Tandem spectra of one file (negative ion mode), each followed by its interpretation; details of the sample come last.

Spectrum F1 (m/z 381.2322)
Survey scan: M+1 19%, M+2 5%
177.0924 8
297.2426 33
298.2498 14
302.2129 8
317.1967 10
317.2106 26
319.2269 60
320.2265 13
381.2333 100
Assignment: Tentative formulas, best first: C19H33N4O2S-, score 0.10. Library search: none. RT 458 s.

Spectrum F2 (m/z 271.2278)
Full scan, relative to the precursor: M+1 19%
225.2223 100 C15H29O- (loss of CH2O2)
226.2264 15
271.2288 46 C16H31O3- (precursor)
Assignment: Composition C16H31O3-; not identified further. Likely class: Fatty Acyls. (p = 1.00). RT 470 s.

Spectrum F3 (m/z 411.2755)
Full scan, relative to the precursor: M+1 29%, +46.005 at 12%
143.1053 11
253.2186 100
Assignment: Tentative composition C23H39O6-. A better scan would help confirm this. RT 439 s.

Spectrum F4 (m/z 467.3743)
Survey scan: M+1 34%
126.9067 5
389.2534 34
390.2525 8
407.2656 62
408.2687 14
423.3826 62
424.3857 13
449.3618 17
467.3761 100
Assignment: Tentative composition C28H51O5-. RT 485 s.

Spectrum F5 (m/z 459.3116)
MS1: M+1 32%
297.2426 99 C18H33O3- (loss of C10H10O2)
299.2026 44 C20H27O2- (loss of C8H16O3)
371.3353 100
372.3385 43
415.3215 94 C27H43O3- (loss of CO2)
417.3369 58
Assignment: Composition C28H43O5-; not identified further. A better scan would help confirm this. (p = 0.97). RT 465 s.

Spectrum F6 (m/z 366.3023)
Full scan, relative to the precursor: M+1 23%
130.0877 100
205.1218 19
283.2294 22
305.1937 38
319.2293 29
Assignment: Tentative composition C22H40NO3-. RT 440 s.

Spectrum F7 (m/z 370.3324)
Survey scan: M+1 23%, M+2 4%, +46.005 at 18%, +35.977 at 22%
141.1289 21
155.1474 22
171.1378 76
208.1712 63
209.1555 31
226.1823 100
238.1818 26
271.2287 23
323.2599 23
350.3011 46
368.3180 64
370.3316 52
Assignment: Tentative composition C22H44NO3-. RT 485 s.

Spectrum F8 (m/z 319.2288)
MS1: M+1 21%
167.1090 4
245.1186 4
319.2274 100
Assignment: Tentative composition C20H31O3-. A better scan would help confirm this. RT 438 s.

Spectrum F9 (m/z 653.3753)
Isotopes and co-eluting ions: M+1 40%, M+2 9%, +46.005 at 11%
126.9033 22
397.1361 100 C15H25O12-
398.1409 18
Assignment: Tentative composition C31H57O14-. RT 443 s.

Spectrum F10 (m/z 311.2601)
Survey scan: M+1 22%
185.1171 19
293.2495 11 C19H33O2- (loss of H2O)
294.2568 11
311.2587 100 C19H35O3- (precursor)
Assignment: Likely formula C19H36O3 ([M-H]-, ion C19H35O3-). Likely class: Fatty Acyls. (p = 0.79). RT 485 s.

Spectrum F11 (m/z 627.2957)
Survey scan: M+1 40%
126.9079 48
297.2428 100 C18H33O3-
567.2776 62 C36H39O6- (loss of C2H4O2)
Assignment: Tentative composition C38H43O8-. A better scan would help confirm this. (p = 0.85). RT 483 s.

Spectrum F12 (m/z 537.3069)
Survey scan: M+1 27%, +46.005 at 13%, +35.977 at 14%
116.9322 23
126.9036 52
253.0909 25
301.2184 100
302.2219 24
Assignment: Tentative composition C29H45O9-. RT 446 s.

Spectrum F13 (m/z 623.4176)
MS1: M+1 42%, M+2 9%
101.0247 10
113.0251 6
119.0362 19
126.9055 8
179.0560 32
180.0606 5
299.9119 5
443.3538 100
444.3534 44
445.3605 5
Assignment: Losses from the precursor: C6H12O6 to 443.3538. No formula scored well. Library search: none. RT 463 s.

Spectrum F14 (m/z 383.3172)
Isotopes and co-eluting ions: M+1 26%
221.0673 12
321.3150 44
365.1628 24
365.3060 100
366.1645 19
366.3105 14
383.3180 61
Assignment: Likely formula C23H44O4 ([M-H]-, ion C23H43O4-). RT 482 s.

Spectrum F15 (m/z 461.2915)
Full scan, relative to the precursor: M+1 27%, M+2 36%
126.9042 20
157.0528 33
175.0545 19
175.0654 14
176.0687 12
303.2324 100 C20H31O2- (loss of C7H10O4)
304.2423 11
401.3036 14
Assignment: Tentative composition C27H41O6-. A better scan would help confirm this. (p = 0.88). RT 449 s.

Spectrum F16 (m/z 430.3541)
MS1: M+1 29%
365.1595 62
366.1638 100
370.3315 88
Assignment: Composition C24H48NO5-; not identified further. Much of the strong signal is not assigned to this ion. RT 485 s.

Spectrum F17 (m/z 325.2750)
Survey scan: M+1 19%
241.2186 12
307.2640 19 C20H35O2- (loss of H2O)
325.2744 100 C20H37O3- (precursor)
Assignment: Composition C20H37O3-; not identified further. A better scan would help confirm this. (p = 0.96). RT 506 s.

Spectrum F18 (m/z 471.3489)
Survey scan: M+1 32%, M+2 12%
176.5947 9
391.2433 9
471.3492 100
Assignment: Composition C30H47O4-; not identified further. A better scan would help confirm this. RT 494 s.

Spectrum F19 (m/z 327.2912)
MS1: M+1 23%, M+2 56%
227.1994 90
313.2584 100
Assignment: Tentative composition C20H39O3-. Much of the strong signal is not assigned to this ion. RT 476 s.

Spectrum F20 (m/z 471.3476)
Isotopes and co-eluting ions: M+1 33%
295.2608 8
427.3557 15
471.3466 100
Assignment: Composition C30H47O4-; not identified further. A better scan would help confirm this. RT 496 s.

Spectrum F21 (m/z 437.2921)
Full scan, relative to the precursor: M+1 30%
157.0514 46 C7H9O4-
175.0634 22
279.2328 100 C18H31O2- (loss of C7H10O4)
280.2396 29
Assignment: Tentative composition C25H41O6-. (p = 0.72). RT 451 s.

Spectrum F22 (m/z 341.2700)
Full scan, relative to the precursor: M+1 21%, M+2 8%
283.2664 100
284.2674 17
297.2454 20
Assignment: Composition C20H37O4-; not identified further. A better scan would help confirm this. RT 487 s.

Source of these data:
Organism: Asparagopsis taxiformis
Acquired on: Bruker timsTOF
Preparation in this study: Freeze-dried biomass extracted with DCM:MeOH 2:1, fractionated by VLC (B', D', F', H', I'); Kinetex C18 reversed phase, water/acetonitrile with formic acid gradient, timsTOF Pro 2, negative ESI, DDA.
Time: Spring
Material: gametophyte thalli
Sampling year: 2022
This injection: fractiontype: H'; temp: 18
Dataset: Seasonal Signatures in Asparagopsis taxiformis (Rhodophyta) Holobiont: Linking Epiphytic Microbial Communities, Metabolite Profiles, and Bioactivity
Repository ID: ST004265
